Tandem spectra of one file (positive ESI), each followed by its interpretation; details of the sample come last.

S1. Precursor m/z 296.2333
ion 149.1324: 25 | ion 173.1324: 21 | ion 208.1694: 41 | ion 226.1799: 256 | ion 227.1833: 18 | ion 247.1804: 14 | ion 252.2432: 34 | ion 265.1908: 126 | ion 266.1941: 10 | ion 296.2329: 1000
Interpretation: Losses from the precursor: CH5N to 265.1908, CO2 to 252.2432. Candidate ion formulas, none certain: C16H30N3O2+, score 0.76. If C16H30N3O2+: main product ions: 265.1908 C15H25N2O2+, 252.2432 C15H30N3+, 247.1804 C15H23N2O+, 226.1799 C13H24NO2+, 208.1694 C13H22NO+, 173.1324 C13H17+, 149.1324 C11H17+. tR 260 s.

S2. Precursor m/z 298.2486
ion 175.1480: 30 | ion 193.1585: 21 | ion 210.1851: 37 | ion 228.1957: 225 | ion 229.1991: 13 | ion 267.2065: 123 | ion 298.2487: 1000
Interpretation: Best ion formula, uncertain: C16H32N3O2+. This scan alone may not settle the call. Confidence 0.71. tR 268 s.
Peaks: 175.1480: C13H19+ | 193.1585: C13H21O+ | 210.1851: C13H24NO+ (C3H8N2O lost) | 228.1957: C13H26NO2+ (C3H6N2 lost) | 267.2065: C15H27N2O2+ (CH5N lost) | 298.2487: precursor

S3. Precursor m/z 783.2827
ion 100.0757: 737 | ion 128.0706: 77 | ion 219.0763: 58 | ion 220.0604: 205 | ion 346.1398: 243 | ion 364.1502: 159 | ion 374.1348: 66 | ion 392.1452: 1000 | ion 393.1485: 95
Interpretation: C36H43N6O14+; most likely C18H21N3O7 as [2M+H]+. No structure assigned. This ion alone may not settle the call. Confidence 0.75. tR 271 s.
Peaks: 100.0757: C5H10NO+ | 128.0706: C6H10NO2+ | 219.0763: C11H11N2O3+ | 220.0604: C11H10NO4+ | 346.1398: C17H20N3O5+ | 364.1502: C17H22N3O6+ | 374.1348: C18H20N3O6+

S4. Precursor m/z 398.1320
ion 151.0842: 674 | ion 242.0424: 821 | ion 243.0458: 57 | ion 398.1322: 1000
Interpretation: Best ion formula, uncertain: C18H21N3NaO6+. Class: Carboxylic acids and derivatives. Confidence 0.52. tR 273 s.
Peaks: 151.0842: C6H12N2NaO+ | 242.0424: C11H9NNaO4+ | 398.1322: precursor

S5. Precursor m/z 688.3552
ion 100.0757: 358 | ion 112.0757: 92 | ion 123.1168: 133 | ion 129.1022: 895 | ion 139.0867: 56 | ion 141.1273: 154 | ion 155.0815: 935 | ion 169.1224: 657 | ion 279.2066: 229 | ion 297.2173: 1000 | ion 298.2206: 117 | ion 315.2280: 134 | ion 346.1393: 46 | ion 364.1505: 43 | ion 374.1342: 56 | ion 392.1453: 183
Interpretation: Best ion formula, uncertain: C34H50N5O10+. Confidence 0.60. tR 328 s.
Chance of each structure for C34H49N5O10 [M+H]+: 0.29 CCCCCCCC(CC(=O)NC1CCCCN(O)C1=O)OC(=O)C(CCCCN(O)C=O)NC(=O)c1nc(-c2ccccc2O)oc1C | 0.71 not listed
Peaks: 100.0757: C5H10NO+ | 112.0757: C6H10NO+ | 123.1168: C9H15+ | 129.1022: C6H13N2O+ | 139.0867: C7H11N2O+ | 141.1273: C9H17O+ | 155.0815: C7H11N2O2+ | 169.1224: C10H17O2+ | 279.2066: C16H27N2O2+ | 297.2173: C16H29N2O3+ | 315.2280: C16H31N2O4+ | 346.1393: C17H20N3O5+ | 364.1505: C17H22N3O6+ | 374.1342: C18H20N3O6+ | 392.1453: C18H22N3O7+

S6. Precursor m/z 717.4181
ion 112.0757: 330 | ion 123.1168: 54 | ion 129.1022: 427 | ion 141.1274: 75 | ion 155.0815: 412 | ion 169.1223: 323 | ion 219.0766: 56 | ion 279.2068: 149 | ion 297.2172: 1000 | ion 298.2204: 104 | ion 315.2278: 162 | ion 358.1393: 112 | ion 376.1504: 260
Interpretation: Low-mass fragments fit 123.1168 C9H15+. Candidate ion formulas, none certain: C35H61N2O13+, score 0.13. tR 332 s.

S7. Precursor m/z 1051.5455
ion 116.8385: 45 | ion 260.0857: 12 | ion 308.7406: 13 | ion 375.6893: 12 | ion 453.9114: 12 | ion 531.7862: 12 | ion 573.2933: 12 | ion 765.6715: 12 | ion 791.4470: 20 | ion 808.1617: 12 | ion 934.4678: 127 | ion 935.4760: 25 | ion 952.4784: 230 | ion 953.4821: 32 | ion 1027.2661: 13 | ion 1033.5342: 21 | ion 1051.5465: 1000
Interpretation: C54H76N8NaO12+; most likely C27H38N4O6 as [2M+Na]+. No structure assigned. This ion alone may not settle the call. Confidence 0.74. tR 349 s.
Peaks: 1033.5342: C54H74N8NaO11+ (H2O lost) | 1051.5465: precursor

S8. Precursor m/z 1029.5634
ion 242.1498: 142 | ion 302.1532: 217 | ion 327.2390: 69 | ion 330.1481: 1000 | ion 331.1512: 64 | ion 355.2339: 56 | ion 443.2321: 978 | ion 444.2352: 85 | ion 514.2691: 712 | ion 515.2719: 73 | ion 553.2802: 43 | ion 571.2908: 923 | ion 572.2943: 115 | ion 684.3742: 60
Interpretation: C54H77N8O12+; most likely C27H38N4O6 as [2M+H]+. No structure assigned. This ion alone may not settle the call. Confidence 0.73. tR 350 s.
Peaks: 242.1498: C11H20N3O3+ | 302.1532: C21H20NO+ | 327.2390: C16H31N4O3+ | 330.1481: C22H20NO2+

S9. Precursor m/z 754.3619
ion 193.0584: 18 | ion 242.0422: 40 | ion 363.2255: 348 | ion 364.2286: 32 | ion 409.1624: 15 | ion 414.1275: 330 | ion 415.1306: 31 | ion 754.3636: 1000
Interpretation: Best ion formula, uncertain: C36H53N5NaO11+. Class: Carboxylic acids and derivatives. Confidence 0.54. tR 352 s.
Peaks: 193.0584: C7H10N2NaO3+ | 242.0422: C11H9NNaO4+ | 754.3636: precursor

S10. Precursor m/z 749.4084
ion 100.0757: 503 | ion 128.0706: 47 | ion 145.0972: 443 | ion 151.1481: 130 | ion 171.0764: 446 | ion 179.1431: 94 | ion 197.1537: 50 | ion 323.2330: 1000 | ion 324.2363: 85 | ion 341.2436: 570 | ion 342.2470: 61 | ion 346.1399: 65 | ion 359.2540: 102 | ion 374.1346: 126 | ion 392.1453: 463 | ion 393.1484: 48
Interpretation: Best ion formula, uncertain: C36H57N6O11+. Class: Carboxylic acids and derivatives. Confidence 0.78. tR 353 s.
Peaks: 100.0757: C5H10NO+ | 128.0706: C6H10NO2+ | 145.0972: C6H13N2O2+ | 151.1481: C11H19+ | 171.0764: C7H11N2O3+ | 179.1431: C12H19O+ | 197.1537: C12H21O2+ | 323.2330: C18H31N2O3+ | 346.1399: C17H20N3O5+ | 374.1346: C18H20N3O6+

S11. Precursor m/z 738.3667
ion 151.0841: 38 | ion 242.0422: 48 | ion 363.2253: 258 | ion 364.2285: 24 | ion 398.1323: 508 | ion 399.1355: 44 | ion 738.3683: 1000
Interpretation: C36H53N5NaO10+; most likely C36H53N5O10 as [M+Na]+. No structure assigned. Class: Carboxylic acids and derivatives. This scan alone may not settle the call. Confidence 0.83. tR 355 s.
Chance of each structure for C36H53N5O10 [M+Na]+: 0.30 amamistatin B, CCCCCCCC(OC(=O)C(CCCCN(O)C=O)NC(=O)c1nc(-c2ccccc2O)oc1C)C(C)(C)C(=O)NC1CCCCN(O)C1=O | 0.70 not listed
Peaks: 151.0841: C6H12N2NaO+ | 242.0422: C11H9NNaO4+ | 738.3683: precursor

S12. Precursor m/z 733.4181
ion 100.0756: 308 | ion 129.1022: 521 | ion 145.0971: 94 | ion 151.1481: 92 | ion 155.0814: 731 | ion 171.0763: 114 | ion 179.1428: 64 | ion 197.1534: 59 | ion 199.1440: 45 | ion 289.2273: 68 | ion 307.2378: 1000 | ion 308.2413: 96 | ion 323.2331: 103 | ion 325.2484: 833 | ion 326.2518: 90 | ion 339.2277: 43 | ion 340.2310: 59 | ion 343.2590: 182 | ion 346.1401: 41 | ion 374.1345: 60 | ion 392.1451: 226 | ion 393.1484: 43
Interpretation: Low-mass fragments fit 171.0763 C7H11N2O3+, 151.1481 C11H19+, 145.0971 C6H13N2O2+. tR 361 s.

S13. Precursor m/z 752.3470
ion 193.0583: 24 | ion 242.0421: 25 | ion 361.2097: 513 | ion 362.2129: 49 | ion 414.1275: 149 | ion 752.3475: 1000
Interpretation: Candidate ion formulas, none certain: C35H55NNaO15+, score 0.14. tR 362 s.

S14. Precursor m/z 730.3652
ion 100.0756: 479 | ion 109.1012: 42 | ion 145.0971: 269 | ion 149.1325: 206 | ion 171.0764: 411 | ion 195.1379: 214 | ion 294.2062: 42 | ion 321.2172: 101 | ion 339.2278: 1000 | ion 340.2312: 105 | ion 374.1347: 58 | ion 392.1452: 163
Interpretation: Low-mass fragments fit 171.0764 C7H11N2O3+, 149.1325 C11H17+, 145.0971 C6H13N2O2+. tR 363 s.

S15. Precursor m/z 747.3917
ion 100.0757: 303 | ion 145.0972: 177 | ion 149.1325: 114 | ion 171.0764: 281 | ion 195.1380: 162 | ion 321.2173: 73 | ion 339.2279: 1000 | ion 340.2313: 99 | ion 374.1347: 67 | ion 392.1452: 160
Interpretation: Low-mass fragments fit 171.0764 C7H11N2O3+, 149.1325 C11H17+, 145.0972 C6H13N2O2+. Candidate ion formulas, none certain: C35H59N2O15+, score 0.13. tR 363 s.

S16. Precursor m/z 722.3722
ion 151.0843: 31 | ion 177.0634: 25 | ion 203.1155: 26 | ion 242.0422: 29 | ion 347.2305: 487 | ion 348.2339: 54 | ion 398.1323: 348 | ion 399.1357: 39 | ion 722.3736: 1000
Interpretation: Tentatively CCCCCCCC(OC(=O)C(CCCCNC=O)NC(=O)c1nc(-c2ccccc2O)oc1C)C(C)(C)C(=O)NC1CCCCN(O)C1=O or a related isomer (C36H53N5O9, [M+Na]+). Class: Carboxylic acids and derivatives. Confidence 0.52. tR 363 s.
Chance of each structure for C36H53N5O9 [M+Na]+: 0.23 CCCCCCCC(OC(=O)C(CCCCNC=O)NC(=O)c1nc(-c2ccccc2O)oc1C)C(C)(C)C(=O)NC1CCCCN(O)C1=O | 0.03 CCCCCCCCC(OC(=O)C(CCCCNC=O)NC(=O)c1nc(-c2ccccc2O)oc1C)C(C)C(=O)NC1CCCCN(O)C1=O (in silico) | 0.74 not listed
Peaks: 151.0843: C6H12N2NaO+ | 177.0634: C7H10N2NaO2+ | 203.1155: C10H16N2NaO+ | 242.0422: C11H9NNaO4+ | 722.3736: precursor

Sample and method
Organism or sample type: Streptomyces sp.
Instrument: Q Exactive
This injection: medium: ISP-2 agar; time: 14 days; extract: methanol; method: C18 reversed phase, positive mode DDA, Q Exactive; material: culture extract
Study: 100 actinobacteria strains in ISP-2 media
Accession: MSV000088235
